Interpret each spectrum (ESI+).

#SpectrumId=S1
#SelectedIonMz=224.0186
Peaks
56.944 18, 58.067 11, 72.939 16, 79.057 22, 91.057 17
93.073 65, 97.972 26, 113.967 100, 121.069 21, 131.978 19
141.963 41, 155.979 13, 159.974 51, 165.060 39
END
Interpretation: Ion formula probably C10H10NOS2+. This spectrum alone may not be enough to confirm it. Much of the strong signal is not assigned to this ion. Observed at 8.3 min.

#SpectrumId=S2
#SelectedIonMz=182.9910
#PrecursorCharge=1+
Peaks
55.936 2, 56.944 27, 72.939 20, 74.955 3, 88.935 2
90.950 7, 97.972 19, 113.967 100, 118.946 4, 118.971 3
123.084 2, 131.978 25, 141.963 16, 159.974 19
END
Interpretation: Reads as inorganic or metal-containing ion. Confidence 0.80. Observed at 8.3 min.

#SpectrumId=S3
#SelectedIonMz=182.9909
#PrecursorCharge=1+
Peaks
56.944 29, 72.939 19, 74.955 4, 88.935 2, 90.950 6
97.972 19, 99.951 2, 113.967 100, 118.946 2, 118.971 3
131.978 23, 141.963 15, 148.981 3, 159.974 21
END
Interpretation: Reads as inorganic or metal-containing ion. Confidence 0.80. Observed at 8.5 min.

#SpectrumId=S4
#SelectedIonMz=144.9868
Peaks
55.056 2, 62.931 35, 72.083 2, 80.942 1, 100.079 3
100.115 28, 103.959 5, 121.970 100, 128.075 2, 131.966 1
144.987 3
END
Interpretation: Reads as inorganic or metal-containing ion. Confidence 0.80. Observed at 8.5 min.

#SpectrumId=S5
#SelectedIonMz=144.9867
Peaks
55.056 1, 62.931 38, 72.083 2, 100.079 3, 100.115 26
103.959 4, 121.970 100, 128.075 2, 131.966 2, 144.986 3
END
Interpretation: Reads as inorganic or metal-containing ion. Confidence 0.80. Observed at 8.4 min.

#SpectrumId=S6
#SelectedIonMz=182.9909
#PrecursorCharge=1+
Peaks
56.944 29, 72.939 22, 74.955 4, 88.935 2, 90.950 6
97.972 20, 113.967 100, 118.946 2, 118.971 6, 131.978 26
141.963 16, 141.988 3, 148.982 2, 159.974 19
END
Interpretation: Reads as inorganic or metal-containing ion. Confidence 0.80. Observed at 8.1 min.

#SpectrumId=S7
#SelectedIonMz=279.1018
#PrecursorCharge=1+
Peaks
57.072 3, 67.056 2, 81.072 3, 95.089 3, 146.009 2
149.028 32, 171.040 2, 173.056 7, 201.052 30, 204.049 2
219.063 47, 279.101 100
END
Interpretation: Ion formula probably C18H15O3+. A better scan would help confirm this. Much of the strong signal is not assigned to this ion. Observed at 8.3 min.

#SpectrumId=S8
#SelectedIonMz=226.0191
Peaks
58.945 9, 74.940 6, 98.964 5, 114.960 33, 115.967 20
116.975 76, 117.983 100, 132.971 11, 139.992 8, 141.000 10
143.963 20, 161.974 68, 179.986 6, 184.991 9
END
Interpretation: Reads as inorganic or metal-containing ion. Confidence 0.80. Observed at 8.2 min.

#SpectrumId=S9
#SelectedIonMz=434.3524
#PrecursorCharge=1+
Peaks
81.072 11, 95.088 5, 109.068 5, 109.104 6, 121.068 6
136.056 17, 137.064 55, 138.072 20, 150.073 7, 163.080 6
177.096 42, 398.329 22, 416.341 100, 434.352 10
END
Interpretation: Neutral losses: H2O to 416.341, 2 H2O to 398.329. No confident formula. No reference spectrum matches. Observed at 8.3 min.

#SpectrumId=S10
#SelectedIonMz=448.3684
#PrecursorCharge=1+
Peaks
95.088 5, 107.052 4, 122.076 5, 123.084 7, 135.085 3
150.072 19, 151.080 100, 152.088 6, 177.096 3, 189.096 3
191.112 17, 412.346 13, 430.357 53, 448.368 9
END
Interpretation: Neutral losses: H2O to 430.357, 2 H2O to 412.346. No confident formula. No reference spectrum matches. Observed at 8.5 min.

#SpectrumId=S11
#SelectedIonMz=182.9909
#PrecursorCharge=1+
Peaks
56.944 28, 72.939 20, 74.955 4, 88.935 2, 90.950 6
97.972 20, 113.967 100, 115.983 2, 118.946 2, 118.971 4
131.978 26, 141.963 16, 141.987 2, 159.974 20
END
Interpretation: Reads as inorganic or metal-containing ion. Confidence 0.80. Observed at 8.4 min.

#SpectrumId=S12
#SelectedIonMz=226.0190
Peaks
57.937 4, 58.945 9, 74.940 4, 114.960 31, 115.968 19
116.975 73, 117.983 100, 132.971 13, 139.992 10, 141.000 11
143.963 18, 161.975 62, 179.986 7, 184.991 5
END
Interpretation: Reads as inorganic or metal-containing ion. Confidence 0.80. Observed at 8.3 min.

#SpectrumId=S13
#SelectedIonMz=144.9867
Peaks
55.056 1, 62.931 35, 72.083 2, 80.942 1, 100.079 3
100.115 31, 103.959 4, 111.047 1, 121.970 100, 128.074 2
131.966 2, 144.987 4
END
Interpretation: Reads as inorganic or metal-containing ion. Confidence 0.80. Observed at 8.5 min.

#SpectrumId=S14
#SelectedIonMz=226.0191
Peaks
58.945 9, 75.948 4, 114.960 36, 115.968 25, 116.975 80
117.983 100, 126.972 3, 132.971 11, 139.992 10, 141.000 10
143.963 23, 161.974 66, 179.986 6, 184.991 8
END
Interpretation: Reads as inorganic or metal-containing ion. Confidence 0.80. Observed at 8.2 min.

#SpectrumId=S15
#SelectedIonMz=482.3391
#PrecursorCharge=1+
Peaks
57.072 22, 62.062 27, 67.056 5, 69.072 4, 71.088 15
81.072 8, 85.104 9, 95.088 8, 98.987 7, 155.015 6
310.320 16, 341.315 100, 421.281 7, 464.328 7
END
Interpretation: Candidate ion formulas, none certain: C29H44N3O3+, score 0.16. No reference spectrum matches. Observed at 8.3 min.

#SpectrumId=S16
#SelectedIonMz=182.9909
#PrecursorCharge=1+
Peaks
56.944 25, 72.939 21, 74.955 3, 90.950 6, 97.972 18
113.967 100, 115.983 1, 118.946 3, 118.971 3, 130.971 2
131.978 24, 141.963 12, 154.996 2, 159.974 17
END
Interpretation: Reads as inorganic or metal-containing ion. Confidence 0.80. Observed at 8.2 min.

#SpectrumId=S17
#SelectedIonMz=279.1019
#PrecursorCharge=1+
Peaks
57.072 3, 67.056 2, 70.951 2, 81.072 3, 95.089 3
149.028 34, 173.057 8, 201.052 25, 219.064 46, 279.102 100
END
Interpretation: Ion formula probably C10H19N2O5S+. This spectrum alone may not be enough to confirm it. Observed at 8.2 min.

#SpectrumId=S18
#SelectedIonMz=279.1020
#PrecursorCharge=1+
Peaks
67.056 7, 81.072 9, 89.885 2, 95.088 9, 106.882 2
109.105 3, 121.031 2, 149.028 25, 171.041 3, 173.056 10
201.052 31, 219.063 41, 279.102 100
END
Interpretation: Ion formula probably C18H15O3+. A better scan would help confirm this. Observed at 8.4 min.

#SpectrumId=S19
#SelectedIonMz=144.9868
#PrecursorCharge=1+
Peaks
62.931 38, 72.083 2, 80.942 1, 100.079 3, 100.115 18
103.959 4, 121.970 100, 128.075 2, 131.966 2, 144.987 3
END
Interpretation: Reads as inorganic or metal-containing ion. Confidence 0.80. Observed at 8.2 min.

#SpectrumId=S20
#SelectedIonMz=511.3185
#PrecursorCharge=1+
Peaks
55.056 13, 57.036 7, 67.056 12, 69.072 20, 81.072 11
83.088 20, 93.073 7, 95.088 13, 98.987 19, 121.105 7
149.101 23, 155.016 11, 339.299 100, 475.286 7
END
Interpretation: Ion formula probably C30H48KO4+. This ion alone may not settle the call. Much of the strong signal is not assigned to this ion. Observed at 8.4 min.

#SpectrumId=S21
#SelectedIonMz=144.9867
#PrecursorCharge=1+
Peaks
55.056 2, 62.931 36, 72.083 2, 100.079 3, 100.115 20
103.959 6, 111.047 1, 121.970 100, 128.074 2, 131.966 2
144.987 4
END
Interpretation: Reads as inorganic or metal-containing ion. Confidence 0.80. Observed at 8.3 min.

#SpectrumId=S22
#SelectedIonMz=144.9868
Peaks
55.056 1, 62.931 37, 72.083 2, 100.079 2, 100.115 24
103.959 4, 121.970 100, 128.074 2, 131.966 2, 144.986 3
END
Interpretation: Reads as inorganic or metal-containing ion. Confidence 0.80. Observed at 8.4 min.

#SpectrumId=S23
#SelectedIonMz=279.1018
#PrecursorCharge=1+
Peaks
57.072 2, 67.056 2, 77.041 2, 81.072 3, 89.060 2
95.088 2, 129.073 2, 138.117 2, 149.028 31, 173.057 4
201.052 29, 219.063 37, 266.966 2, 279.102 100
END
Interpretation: Ion formula probably C10H19N2O5S+. This spectrum alone may not be enough to confirm it. Observed at 8.2 min.

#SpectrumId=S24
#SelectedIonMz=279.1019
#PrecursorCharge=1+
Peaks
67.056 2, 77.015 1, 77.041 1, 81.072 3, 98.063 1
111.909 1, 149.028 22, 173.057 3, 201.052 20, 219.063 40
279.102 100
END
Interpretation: Ion formula probably C18H15O3+. A better scan would help confirm this. Observed at 8.4 min.

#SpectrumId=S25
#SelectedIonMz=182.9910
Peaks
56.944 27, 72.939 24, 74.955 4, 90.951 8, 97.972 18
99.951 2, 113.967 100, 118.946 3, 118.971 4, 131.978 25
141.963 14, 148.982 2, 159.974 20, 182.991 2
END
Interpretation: Reads as inorganic or metal-containing ion. Confidence 0.80. Observed at 8.5 min.

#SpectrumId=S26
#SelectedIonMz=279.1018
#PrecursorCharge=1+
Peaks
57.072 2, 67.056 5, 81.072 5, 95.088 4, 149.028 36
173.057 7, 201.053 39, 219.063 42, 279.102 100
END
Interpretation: Ion formula probably C18H15O3+. A better scan would help confirm this. Much of the strong signal is not assigned to this ion. Observed at 8.5 min.

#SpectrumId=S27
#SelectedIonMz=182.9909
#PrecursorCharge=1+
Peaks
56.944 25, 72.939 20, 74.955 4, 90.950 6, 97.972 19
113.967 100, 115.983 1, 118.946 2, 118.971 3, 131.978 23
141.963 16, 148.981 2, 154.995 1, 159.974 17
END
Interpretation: Reads as inorganic or metal-containing ion. Confidence 0.80. Observed at 8.2 min.

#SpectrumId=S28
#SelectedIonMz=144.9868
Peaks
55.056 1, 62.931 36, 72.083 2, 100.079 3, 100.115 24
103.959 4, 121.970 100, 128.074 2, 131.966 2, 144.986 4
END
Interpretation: Reads as inorganic or metal-containing ion. Confidence 0.80. Observed at 8.3 min.

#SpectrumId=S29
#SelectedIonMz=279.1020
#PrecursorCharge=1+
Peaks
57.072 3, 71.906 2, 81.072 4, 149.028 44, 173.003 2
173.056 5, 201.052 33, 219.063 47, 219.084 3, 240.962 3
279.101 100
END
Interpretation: Ion formula probably C10H19N2O5S+. This spectrum alone may not be enough to confirm it. Observed at 8.1 min.

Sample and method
Source: Mus musculus
Mass spectrometer: Q Exactive
Dataset: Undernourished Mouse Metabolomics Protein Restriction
